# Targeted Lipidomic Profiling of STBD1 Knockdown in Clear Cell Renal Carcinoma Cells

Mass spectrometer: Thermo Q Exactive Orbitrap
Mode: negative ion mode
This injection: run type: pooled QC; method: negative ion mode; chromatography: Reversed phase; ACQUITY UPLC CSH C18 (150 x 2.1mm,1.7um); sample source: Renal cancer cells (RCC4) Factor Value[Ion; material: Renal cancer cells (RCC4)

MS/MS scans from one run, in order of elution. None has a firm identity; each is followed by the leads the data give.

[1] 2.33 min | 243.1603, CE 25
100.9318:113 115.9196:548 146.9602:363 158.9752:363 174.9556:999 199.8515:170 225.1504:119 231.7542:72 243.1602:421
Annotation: Best ion formula, uncertain: C13H23O4-. Much of the strong signal is not assigned to this ion. The spectrum may be mixed.

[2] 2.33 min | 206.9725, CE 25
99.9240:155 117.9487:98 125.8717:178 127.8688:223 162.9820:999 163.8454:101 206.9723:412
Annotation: Reads as inorganic or metal-containing ion. The spectrum may be mixed.

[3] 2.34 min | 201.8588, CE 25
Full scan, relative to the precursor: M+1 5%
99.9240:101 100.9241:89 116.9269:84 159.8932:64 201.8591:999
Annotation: Reads as inorganic or metal-containing ion.

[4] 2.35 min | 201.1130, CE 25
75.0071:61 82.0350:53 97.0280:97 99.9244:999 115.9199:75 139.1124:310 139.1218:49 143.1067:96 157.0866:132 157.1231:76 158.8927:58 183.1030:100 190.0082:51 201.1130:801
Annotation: Best ion formula, uncertain: C10H17O4-. This ion alone may not settle the call. The spectrum may be mixed.

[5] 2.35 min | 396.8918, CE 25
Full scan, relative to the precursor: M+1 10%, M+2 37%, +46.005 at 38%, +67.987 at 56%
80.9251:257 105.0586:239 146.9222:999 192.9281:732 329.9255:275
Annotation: Reads as inorganic or metal-containing ion.

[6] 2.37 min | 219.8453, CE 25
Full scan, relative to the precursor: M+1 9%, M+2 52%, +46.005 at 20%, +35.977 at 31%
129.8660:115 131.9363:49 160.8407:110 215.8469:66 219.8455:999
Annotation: Reads as inorganic or metal-containing ion.

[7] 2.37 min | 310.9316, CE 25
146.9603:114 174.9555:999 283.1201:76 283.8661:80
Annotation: Reads as inorganic or metal-containing ion. The spectrum may be mixed.

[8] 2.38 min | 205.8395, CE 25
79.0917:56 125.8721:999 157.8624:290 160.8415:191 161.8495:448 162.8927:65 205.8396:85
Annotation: Reads as inorganic or metal-containing ion.

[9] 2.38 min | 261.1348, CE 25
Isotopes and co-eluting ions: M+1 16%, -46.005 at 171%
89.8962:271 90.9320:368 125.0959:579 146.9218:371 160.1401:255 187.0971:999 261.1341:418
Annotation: Best ion formula, uncertain: C12H21O6-.

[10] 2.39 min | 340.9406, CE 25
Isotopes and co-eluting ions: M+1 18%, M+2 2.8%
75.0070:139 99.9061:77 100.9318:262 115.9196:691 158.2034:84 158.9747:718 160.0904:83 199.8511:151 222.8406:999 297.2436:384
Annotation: Reads as inorganic or metal-containing ion.

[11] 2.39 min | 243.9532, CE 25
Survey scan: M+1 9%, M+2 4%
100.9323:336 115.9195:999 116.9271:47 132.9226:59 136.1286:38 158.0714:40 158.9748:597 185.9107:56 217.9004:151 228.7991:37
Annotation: Reads as inorganic or metal-containing ion.

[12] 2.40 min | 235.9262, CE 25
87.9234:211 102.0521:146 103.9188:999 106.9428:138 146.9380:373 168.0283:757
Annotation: Reads as inorganic or metal-containing ion.

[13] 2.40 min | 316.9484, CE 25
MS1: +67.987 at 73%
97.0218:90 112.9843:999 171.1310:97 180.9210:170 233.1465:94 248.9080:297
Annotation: Reads as inorganic or metal-containing ion.

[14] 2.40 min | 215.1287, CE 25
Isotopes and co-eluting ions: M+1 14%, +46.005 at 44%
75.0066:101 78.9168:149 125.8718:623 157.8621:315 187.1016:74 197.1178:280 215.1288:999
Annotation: Best ion formula, uncertain: C11H19O4-. A better scan would help confirm this.

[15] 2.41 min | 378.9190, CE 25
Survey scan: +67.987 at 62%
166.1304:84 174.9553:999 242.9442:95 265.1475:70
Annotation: Reads as inorganic or metal-containing ion.

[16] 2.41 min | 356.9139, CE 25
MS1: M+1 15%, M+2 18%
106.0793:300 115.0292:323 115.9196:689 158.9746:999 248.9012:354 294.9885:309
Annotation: Reads as inorganic or metal-containing ion. A better scan would help confirm this.

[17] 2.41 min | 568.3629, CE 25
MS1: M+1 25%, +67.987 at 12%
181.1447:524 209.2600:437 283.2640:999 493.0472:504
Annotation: Best ion formula, uncertain: C27H55NO9P-. Much of the strong signal is not assigned to this ion.

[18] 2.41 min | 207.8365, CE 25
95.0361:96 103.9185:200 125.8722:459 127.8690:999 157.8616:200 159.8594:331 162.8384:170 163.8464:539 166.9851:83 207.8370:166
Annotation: Reads as inorganic or metal-containing ion.

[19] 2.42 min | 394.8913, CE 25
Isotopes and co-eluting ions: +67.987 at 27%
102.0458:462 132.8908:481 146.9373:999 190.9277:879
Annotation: Reads as inorganic or metal-containing ion.

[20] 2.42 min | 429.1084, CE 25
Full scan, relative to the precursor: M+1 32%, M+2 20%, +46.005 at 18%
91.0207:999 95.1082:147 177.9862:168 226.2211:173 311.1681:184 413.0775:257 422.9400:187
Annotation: Tentative formulas, best first: C16H21N4O8S- (score 0.32, explains 54%). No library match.

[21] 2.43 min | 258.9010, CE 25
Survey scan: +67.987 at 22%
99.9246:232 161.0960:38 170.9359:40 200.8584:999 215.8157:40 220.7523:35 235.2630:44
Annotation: Reads as inorganic or metal-containing ion. A better scan would help confirm this.

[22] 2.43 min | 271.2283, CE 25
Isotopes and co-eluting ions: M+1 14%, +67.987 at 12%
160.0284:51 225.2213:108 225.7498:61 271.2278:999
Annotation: Best ion formula, uncertain: C16H31O3-.

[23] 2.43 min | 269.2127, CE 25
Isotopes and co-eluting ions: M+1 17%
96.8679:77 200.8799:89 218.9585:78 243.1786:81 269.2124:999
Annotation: The ion is C16H29O3-. A better scan would help confirm this.

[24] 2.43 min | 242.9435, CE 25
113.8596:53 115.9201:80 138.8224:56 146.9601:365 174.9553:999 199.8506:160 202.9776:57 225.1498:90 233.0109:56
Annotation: Reads as inorganic or metal-containing ion. A better scan would help confirm this. The spectrum may be mixed.

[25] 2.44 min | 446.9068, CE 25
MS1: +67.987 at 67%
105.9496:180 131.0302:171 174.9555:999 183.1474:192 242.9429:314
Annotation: Reads as inorganic or metal-containing ion.

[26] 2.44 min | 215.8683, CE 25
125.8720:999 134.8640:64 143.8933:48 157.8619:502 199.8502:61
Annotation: Reads as inorganic or metal-containing ion. A better scan would help confirm this.

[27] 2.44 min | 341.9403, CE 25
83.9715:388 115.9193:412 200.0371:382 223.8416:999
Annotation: Reads as inorganic or metal-containing ion.

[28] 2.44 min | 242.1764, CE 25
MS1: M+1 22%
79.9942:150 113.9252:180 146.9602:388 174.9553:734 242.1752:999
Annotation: Reads as inorganic or metal-containing ion. A better scan would help confirm this.

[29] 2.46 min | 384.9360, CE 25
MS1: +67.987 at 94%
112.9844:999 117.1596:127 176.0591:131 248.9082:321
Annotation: Reads as inorganic or metal-containing ion.
